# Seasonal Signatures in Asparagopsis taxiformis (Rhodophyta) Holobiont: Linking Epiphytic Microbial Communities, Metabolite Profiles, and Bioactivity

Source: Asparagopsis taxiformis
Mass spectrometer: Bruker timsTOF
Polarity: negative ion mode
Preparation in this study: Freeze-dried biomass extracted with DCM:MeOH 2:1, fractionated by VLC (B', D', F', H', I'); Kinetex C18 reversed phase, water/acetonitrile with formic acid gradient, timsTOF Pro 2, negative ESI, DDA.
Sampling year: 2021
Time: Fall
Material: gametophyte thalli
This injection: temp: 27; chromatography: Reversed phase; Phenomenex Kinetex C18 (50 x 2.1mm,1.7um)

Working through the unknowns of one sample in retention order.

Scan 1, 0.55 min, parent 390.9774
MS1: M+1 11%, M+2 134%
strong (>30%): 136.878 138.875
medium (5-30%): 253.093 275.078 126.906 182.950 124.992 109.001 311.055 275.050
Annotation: Likely inorganic or metal-containing ion. Estimated probability 0.80.

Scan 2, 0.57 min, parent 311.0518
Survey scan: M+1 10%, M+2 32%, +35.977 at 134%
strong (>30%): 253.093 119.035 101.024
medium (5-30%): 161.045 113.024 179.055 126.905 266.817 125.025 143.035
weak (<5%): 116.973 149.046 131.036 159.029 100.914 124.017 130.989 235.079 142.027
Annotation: Unknown.

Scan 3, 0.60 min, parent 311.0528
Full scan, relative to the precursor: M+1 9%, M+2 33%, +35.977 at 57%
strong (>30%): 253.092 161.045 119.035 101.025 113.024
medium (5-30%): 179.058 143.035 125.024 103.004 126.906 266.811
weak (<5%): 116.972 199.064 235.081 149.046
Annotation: Not annotated.

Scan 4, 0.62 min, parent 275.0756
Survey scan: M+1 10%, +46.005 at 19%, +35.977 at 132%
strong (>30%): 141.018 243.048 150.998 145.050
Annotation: The ion is C9H16NaO8-. Another ion of the same compound would help confirm this.

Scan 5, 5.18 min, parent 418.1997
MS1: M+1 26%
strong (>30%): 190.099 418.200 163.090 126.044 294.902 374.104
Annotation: Tentative composition C22H24N7O2-.

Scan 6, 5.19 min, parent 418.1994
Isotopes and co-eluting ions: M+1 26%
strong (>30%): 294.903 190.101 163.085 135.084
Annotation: Tentative composition C22H24N7O2-. This scan alone may not settle the call. Some main peaks are unassigned, so the spectrum may be mixed.

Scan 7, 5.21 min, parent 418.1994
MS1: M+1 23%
strong (>30%): 190.100 [C12H14O2-•] 418.200 [C22H24N7O2- precursor] 201.112 [C6H13N6O2-] 378.871 310.125 163.089
Annotation: C22H24N7O2-; most likely C22H25N7O2 as [M-H]-. No structure assigned. This scan alone may not settle the call. Estimated probability 0.71.
Structure candidates for C22H25N7O2 [M-H]-, most likely first: Cn1cc(-c2[nH]c3cc(NC(=O)C(N)C4CCCCC4)cc4c3c2C=NNC4=O)cn1 (28%); not listed (72%)

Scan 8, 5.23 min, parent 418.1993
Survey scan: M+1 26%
strong (>30%): 190.100 [C12H14O2-•] 418.200 [C22H24N7O2- precursor] 323.164 163.089
Annotation: Tentative composition C22H24N7O2-. Estimated probability 0.60.
Structure candidates for C22H25N7O2 [M-H]-, most likely first: Cn1cc(-c2[nH]c3cc(NC(=O)C(N)C4CCCCC4)cc4c3c2C=NNC4=O)cn1 (34%); not listed (66%)

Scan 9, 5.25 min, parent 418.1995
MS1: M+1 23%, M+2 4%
strong (>30%): 190.099 [C10H12N3O-] 418.201 [C22H24N7O2- precursor] 218.094 [C11H12N3O2-] 163.089
Annotation: C22H24N7O2-; most likely C22H25N7O2 as [M-H]-. No structure assigned. This scan alone may not settle the call. Estimated probability 0.71.
Structure candidates for C22H25N7O2 [M-H]-, most likely first: Cn1cc(-c2[nH]c3cc(NC(=O)C(N)C4CCCCC4)cc4c3c2C=NNC4=O)cn1 (28%); not listed (72%)

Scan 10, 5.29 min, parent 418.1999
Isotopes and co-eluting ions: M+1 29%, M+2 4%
strong (>30%): 418.200 [C22H24N7O2- precursor] 190.099 [C10H12N3O-]
medium (5-30%): 214.084 [C9H8N7-] 378.869 163.087 [C9H11N2O-]
Annotation: C22H24N7O2-; most likely C22H25N7O2 as [M-H]-. No structure assigned. This scan alone may not settle the call. Estimated probability 0.71.
Structure candidates for C22H25N7O2 [M-H]-, most likely first: Cn1cc(-c2[nH]c3cc(NC(=O)C(N)C4CCCCC4)cc4c3c2C=NNC4=O)cn1 (28%); not listed (72%)

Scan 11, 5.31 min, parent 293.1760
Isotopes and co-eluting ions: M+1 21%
strong (>30%): 221.155 [C14H21O2- loss of C3H4O2] 188.940 236.105 [C13H16O4-•] 220.146
medium (5-30%): 222.157 237.110
Annotation: C17H25O4-; most likely C17H26O4 as [M-H]-. No structure assigned. Class: Prenol lipids. This scan alone may not settle the call. Estimated probability 0.73.
Structure candidates for C17H26O4 [M-H]-, most likely first: 6-Gingerol, CCCCCC(O)CC(=O)CCc1ccc(O)c(OC)c1 (27%); Embelin, CCCCCCCC=CCCc1c(O)c(O)cc(O)c1O (5%); not listed (68%)

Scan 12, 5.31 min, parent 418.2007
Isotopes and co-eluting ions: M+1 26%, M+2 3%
strong (>30%): 418.200 [C22H24N7O2- precursor] 190.097 [C8H10N6-•]
medium (5-30%): 294.906 163.087 [C9H11N2O-] 188.938 377.173 [C20H21N6O2- loss of C2H3N]
Annotation: Tentative composition C22H24N7O2-. This scan alone may not settle the call. Estimated probability 0.79.

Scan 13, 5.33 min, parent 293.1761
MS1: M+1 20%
strong (>30%): 221.155 [C14H21O2- loss of C3H4O2] 220.148
medium (5-30%): 188.939 236.106 [C13H16O4-•] 218.094
Annotation: Tentatively CC(C)(C)C1=CC(O)(CCC(=O)O)C=C(C(C)(C)C)C1=O or a related isomer (C17H26O4, [M-H]-). Estimated probability 0.50.
Structure candidates for C17H26O4 [M-H]-, most likely first: CC(C)(C)C1=CC(O)(CCC(=O)O)C=C(C(C)(C)C)C1=O (43%); 2-(3,5-ditert-butyl-4-hydroxyphenoxy)propanoic acid, CC(Oc1cc(C(C)(C)C)c(O)c(C(C)(C)C)c1)C(=O)O (10%); not listed (47%)

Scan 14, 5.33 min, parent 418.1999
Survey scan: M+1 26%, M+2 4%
strong (>30%): 190.101 [C12H14O2-•] 163.087 [C9H11N2O-] 418.199 [C22H24N7O2- precursor] 201.116 [C13H15NO-•] 311.134 188.081 [C8H8N6-•] 310.132
medium (5-30%): 225.078 [C12H9N4O-]
Annotation: C22H24N7O2-; most likely C22H25N7O2 as [M-H]-. No structure assigned. Estimated probability 0.72.

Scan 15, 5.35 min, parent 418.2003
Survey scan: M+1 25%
strong (>30%): 418.200 [C22H24N7O2- precursor] 163.087 [C7H9N5-•] 190.100 [C12H14O2-•] 191.100 310.131 [C16H16N5O2-]
medium (5-30%): 311.135 118.041 [C6H4N3-] 270.930 148.064 [C6H6N5-] 253.090 161.071 [C7H7N5-•] 189.090 [C8H9N6-] 252.083
Annotation: C22H24N7O2-; most likely C22H25N7O2 as [M-H]-. No structure assigned. This scan alone may not settle the call. Estimated probability 0.71.
Structure candidates for C22H25N7O2 [M-H]-, most likely first: Cn1cc(-c2[nH]c3cc(NC(=O)C(N)C4CCCCC4)cc4c3c2C=NNC4=O)cn1 (28%); not listed (72%)

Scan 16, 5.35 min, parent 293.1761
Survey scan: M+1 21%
strong (>30%): 236.107 221.155 [C14H21O2- loss of C3H4O2] 220.146 [C14H20O2-•]
medium (5-30%): 188.941 218.096 [C13H14O3-•] 192.115 [C12H16O2-•] 206.951
Annotation: The ion is C17H25O4-. Estimated probability 1.00.
